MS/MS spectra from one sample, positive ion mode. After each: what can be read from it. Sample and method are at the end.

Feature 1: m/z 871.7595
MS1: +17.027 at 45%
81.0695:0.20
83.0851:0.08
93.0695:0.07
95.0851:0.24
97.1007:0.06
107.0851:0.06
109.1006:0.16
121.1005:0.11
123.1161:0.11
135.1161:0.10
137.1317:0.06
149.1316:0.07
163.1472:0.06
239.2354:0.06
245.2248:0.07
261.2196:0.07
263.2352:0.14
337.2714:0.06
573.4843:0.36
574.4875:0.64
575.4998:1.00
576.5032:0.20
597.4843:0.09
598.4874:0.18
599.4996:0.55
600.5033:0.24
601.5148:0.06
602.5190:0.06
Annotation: Tentative composition C55H100NO6+. Observed at 14.7 min. Collision energy 27.

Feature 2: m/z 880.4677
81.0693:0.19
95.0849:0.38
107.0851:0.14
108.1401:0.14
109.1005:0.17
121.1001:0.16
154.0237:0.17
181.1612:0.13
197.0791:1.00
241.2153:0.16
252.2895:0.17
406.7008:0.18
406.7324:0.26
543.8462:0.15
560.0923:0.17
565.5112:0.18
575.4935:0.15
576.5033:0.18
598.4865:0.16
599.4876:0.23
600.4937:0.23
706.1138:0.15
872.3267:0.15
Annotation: By mass alone: 121.1001 C9H13+, 109.1005 C8H13+, 107.0851 C8H11+, 95.0849 C7H11+, 81.0693 C6H9+. Observed at 14.6 min. Collision energy 27.

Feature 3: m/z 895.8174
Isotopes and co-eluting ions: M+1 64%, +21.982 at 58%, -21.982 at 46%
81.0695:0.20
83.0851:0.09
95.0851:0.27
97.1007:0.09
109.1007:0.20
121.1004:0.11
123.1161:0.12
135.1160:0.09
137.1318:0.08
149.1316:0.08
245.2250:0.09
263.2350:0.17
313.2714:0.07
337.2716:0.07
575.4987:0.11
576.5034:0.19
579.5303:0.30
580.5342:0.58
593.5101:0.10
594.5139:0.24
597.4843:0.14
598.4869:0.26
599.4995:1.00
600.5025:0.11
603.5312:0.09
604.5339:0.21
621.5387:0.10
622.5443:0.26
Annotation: The ion is C55H108NO7+. What was isolated is the M+1 isotope of that ion. Observed at 14.6 min. Collision energy 27.

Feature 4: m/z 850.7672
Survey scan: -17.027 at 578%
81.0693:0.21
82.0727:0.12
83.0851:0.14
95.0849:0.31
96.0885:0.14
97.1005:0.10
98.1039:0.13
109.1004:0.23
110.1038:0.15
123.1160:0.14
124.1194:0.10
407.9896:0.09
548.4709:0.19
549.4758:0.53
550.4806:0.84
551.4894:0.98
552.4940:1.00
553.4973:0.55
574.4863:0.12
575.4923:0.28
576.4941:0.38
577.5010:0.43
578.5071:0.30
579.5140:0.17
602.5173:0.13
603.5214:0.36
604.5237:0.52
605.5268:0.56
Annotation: By mass alone: 123.1160 C9H15+, 109.1004 C8H13+, 97.1005 C7H13+, 95.0849 C7H11+, 83.0851 C6H11+, 81.0693 C6H9+. Observed at 14.6 min. Collision energy 27.

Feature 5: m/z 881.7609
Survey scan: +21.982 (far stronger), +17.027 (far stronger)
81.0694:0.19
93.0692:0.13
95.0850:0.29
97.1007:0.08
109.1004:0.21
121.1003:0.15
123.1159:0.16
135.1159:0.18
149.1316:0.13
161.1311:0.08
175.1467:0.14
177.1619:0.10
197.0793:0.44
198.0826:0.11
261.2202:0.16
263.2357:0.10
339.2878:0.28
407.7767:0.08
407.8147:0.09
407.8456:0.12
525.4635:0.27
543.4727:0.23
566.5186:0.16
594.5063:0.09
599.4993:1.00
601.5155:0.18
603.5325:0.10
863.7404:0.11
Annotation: Ion C57H101O6+, likely [M+H]+ of C57H100O6; structure open. Class: Glycerolipids. Observed at 14.6 min. Collision energy 27.
Peak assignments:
  m/z 603.5325 C39H71O4+
  m/z 601.5155 C39H69O4+
  m/z 599.4993 C39H67O4+
  m/z 543.4727 C36H63O3+
  m/z 525.4635 C36H61O2+
  m/z 339.2878 C21H39O3+
  m/z 263.2357 C18H31O+
  m/z 261.2202 C18H29O+
  m/z 197.0793 C10H13O4+
  m/z 177.1619 C13H21+
  m/z 175.1467 C13H19+
  m/z 161.1311 C12H17+
  m/z 149.1316 C11H17+
  m/z 135.1159 C10H15+
  m/z 123.1159 C9H15+
  m/z 121.1003 C9H13+
  m/z 109.1004 C8H13+
  m/z 97.1007 C7H13+
  m/z 95.0850 C7H11+
  m/z 93.0692 C7H9+
  m/z 81.0694 C6H9+

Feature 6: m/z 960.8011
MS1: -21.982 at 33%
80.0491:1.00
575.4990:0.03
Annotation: Tentative composition C62H106NO6+. Observed at 14.6 min. Collision energy 27.

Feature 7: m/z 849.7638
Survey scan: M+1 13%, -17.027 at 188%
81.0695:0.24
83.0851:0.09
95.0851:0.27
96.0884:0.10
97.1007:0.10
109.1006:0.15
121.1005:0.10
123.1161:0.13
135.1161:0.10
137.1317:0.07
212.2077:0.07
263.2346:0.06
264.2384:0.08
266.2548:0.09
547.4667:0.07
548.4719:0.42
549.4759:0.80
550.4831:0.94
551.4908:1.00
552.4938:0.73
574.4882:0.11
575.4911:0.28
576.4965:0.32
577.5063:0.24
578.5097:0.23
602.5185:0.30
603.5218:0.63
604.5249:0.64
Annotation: The ion is C52H101N2O6+. Another ion of the same compound would help confirm this. Observed at 14.6 min. Collision energy 27.

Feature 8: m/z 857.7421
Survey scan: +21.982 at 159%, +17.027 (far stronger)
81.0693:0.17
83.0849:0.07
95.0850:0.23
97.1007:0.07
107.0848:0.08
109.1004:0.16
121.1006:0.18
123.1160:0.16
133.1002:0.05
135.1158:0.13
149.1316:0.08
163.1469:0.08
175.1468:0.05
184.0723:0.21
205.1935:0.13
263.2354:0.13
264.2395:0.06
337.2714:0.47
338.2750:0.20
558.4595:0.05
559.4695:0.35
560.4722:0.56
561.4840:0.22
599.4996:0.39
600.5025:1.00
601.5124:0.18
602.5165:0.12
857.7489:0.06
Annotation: The ion is C54H98NO6+. Class: Glycerolipids. What was isolated is the M+1 isotope of that ion. Observed at 14.6 min. Collision energy 27.

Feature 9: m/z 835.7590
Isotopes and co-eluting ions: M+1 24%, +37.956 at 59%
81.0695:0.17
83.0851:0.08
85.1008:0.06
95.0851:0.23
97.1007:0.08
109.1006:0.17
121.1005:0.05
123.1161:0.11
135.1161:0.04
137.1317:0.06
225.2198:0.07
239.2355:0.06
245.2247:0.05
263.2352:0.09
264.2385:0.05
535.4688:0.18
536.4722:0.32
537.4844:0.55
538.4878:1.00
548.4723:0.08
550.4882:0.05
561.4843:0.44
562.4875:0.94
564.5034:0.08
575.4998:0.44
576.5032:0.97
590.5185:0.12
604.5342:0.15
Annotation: The ion is C52H100NO6+. What was isolated is the M+1 isotope of that ion. Observed at 14.7 min. Collision energy 27.

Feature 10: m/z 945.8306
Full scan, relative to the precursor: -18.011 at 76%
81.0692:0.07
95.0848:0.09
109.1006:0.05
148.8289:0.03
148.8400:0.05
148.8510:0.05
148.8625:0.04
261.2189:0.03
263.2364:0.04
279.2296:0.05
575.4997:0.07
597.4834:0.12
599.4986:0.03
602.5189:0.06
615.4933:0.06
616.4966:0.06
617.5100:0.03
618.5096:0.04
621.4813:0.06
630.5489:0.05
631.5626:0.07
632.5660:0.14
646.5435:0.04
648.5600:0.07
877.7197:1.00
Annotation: The ion is C59H110NO7+. What was isolated is the M+1 isotope of that ion. Observed at 14.7 min. Collision energy 27.

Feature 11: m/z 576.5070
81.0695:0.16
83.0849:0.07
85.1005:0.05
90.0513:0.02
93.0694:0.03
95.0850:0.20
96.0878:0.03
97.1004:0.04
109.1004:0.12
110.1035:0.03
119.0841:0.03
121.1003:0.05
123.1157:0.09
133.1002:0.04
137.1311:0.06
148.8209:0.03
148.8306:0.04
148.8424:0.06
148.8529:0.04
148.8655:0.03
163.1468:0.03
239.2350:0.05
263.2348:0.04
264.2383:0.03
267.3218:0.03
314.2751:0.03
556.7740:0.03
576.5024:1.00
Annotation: Tentative composition C37H67O4+. Observed at 14.6 min. Collision energy 27.

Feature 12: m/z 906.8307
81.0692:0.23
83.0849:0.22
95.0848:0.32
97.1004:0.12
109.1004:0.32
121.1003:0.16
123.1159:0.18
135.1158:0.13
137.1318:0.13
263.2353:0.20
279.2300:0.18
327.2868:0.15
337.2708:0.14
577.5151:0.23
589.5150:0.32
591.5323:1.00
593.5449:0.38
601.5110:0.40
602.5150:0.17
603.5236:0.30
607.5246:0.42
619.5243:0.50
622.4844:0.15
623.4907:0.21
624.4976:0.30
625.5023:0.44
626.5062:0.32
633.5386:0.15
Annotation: By mass alone: 137.1318 C10H17+, 135.1158 C10H15+, 123.1159 C9H15+, 121.1003 C9H13+, 109.1004 C8H13+, 97.1004 C7H13+, 95.0848 C7H11+, 83.0849 C6H11+, 81.0692 C6H9+. Observed at 14.6 min. Collision energy 27.

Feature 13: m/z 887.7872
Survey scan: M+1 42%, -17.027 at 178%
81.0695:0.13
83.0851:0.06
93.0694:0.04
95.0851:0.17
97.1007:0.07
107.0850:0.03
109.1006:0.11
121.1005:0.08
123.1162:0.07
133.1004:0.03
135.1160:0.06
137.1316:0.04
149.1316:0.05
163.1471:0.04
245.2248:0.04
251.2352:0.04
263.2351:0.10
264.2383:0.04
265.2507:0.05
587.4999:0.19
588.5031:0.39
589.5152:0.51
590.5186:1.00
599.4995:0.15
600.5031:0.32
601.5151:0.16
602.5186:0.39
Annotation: The ion is C56H104NO6+. What was isolated is the M+1 isotope of that ion. Observed at 14.7 min. Collision energy 27.

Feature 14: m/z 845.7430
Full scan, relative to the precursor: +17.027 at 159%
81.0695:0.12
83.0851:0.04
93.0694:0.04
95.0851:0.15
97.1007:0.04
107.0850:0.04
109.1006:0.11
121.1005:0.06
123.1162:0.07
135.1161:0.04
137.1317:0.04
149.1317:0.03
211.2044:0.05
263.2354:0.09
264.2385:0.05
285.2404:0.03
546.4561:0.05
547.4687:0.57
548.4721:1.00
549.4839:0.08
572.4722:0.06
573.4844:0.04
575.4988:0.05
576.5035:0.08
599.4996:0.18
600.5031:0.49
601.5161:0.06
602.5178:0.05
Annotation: The ion is C53H98NO6+. What was isolated is the M+1 isotope of that ion. Observed at 14.7 min. Collision energy 27.

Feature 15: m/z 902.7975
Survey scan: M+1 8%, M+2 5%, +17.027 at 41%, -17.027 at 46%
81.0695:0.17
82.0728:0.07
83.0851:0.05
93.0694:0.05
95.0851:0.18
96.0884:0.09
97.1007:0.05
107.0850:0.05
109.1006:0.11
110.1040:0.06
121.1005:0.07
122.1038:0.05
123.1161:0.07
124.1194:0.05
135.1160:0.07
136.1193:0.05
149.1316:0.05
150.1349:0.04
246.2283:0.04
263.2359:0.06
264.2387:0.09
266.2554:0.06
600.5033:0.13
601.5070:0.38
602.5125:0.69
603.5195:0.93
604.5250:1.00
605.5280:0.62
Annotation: By mass alone: 149.1316 C11H17+, 135.1160 C10H15+, 123.1161 C9H15+, 121.1005 C9H13+, 109.1006 C8H13+, 97.1007 C7H13+, 95.0851 C7H11+, 93.0694 C7H9+, 83.0851 C6H11+, 81.0695 C6H9+. Observed at 14.6 min. Collision energy 27.

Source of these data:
Organism or sample type: Helicoverpa armigera
Instrument: Thermo Fusion Tribrid Orbitrap
Study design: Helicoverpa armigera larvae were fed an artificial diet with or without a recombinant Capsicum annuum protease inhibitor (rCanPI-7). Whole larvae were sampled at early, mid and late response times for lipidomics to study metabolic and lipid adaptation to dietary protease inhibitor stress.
Sample metadata: medium: artificial diet; method: positive mode; treatment: artificial diet (control); material: whole larvae; time: mid response (12-24 h)
Title: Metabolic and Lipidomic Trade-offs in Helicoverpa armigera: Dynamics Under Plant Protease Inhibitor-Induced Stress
